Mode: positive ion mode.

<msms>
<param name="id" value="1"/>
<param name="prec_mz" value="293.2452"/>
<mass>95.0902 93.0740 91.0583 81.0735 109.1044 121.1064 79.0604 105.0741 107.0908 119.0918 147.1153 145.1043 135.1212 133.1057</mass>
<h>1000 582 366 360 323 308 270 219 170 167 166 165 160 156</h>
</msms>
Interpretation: Likely formula C19H32O2 ([M+H]+, ion C19H33O2+). Much of the strong signal is not assigned to this ion. RT = 9.0 min

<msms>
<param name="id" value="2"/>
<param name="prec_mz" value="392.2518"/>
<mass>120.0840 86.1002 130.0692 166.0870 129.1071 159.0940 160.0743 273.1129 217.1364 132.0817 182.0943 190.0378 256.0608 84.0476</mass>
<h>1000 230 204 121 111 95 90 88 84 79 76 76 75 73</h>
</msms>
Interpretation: Composition C21H34N3O4+; not identified further. Much of the strong signal is not assigned to this ion. RT = 4.1 min

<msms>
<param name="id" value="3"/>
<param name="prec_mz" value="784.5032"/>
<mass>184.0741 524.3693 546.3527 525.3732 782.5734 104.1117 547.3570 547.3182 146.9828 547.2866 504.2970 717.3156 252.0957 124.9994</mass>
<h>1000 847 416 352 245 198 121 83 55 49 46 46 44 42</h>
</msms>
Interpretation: Best ion formula, uncertain: C42H75NO10P+. RT = 7.3 min.
Fragment ions: 124.9994 C2H6O4P+; 184.0741 C5H15NO4P+; 524.3693 C26H55NO7P+

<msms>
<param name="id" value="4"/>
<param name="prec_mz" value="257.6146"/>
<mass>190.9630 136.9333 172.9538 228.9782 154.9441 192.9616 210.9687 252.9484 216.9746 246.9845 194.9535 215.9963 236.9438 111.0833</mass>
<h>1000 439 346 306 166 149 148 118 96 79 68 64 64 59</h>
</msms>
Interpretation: Reads as inorganic or metal-containing ion. RT = 6.1 min

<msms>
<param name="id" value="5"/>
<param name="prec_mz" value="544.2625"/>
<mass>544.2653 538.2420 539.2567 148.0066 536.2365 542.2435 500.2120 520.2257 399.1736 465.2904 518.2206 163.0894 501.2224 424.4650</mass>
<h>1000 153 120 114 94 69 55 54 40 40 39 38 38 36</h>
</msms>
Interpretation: Unknown. RT = 5.1 min

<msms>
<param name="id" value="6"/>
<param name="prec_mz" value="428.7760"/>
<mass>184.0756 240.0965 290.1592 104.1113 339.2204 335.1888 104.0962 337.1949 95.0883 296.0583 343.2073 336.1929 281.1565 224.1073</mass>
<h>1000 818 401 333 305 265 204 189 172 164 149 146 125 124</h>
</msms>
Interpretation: Unknown. RT = 6.8 min

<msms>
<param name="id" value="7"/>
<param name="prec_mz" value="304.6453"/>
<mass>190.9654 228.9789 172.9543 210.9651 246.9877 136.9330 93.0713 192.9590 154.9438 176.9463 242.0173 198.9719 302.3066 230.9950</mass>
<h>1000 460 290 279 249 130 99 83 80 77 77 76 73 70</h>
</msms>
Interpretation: Reads as inorganic or metal-containing ion. RT = 6.3 min

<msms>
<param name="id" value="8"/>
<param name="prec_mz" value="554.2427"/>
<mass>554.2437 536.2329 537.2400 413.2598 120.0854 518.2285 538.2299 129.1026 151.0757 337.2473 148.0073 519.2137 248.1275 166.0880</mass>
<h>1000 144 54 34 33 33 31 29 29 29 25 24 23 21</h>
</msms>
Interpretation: Ranked ion formulas (unconfirmed): C30H34F2N3O5+, score 0.15. Precursor loses H2O + NH3 to 519.2137, 2 H2O to 518.2285. RT = 5.7 min

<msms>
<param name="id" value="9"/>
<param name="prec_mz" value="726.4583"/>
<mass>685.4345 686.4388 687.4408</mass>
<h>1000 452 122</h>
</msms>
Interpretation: Ranked ion formulas (unconfirmed): C35H68NO14+, score 0.09. RT = 12.0 min

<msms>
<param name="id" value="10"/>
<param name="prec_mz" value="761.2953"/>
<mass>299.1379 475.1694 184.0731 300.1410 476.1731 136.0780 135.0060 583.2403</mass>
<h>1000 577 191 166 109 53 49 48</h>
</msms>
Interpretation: Tentatively Bilirubin glucuronide, C=CC1=C(C)C(=Cc2[nH]c(Cc3[nH]c(C=C4NC(=O)C(C)=C4C=C)c(C)c3CCC(=O)O)c(CCC(=O)OC3OC(C(=O)O)C(O)C(O)C3O)c2C)NC1=O or a related isomer (C39H44N4O12, [M+H]+). RT = 5.7 min.
Ranked candidates for C39H44N4O12 [M+H]+: Bilirubin glucuronide, C=CC1=C(C)C(=Cc2[nH]c(Cc3[nH]c(C=C4NC(=O)C(C)=C4C=C)c(C)c3CCC(=O)O)c(CCC(=O)OC3OC(C(=O)O)C(O)C(O)C3O)c2C)NC1=O 0.23; mono(glucosyluronic acid)bilirubin, C=CC1=C(C)C(=Cc2[nH]c(Cc3[nH]c(C=C4NC(=O)C(C)=C4C=C)c(C)c3CCC(=O)OC3OC(C(=O)O)C(O)C(O)C3O)c(CCC(=O)O)c2C)NC1=O 0.21; C=CC1=C(C)C(=Cc2[nH]c(Cc3[nH]c(C=C4NC(=O)C(C)=C4C=C)c(C)c3CCC(=O)O)c(CCC(=O)OC3C(O)C(O)OC(C(=O)O)C3O)c2C)NC1=O 0.03; C=CC1=C(C)C(=Cc2[nH]c(Cc3[nH]c(C=C4NC(=O)C(C)=C4C=C)c(C)c3CCC(=O)O)c(CCC(=O)OC3C(O)OC(C(=O)O)C(O)C3O)c2C)NC1=O 0.03; not listed 0.50

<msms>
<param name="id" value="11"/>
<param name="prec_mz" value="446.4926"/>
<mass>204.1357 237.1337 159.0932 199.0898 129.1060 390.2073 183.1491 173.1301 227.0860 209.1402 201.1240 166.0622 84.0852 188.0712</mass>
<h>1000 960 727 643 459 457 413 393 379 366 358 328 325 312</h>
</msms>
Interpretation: Not annotated. RT = 4.1 min

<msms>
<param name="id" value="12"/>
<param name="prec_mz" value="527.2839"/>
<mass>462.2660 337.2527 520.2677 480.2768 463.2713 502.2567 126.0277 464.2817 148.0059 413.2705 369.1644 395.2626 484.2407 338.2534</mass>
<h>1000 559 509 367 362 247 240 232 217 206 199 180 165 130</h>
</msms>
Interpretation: No annotation. RT = 4.8 min

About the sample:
Organism or sample type: Mus musculus
Instrument: maXis 4G
Preparation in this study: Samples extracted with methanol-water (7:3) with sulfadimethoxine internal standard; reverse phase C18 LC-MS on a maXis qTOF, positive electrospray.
Extract: methanol-water (7:3)
Material: duodenum
Treatment: PLT bile acid gavage
Dataset: Bile acids gavage experiment
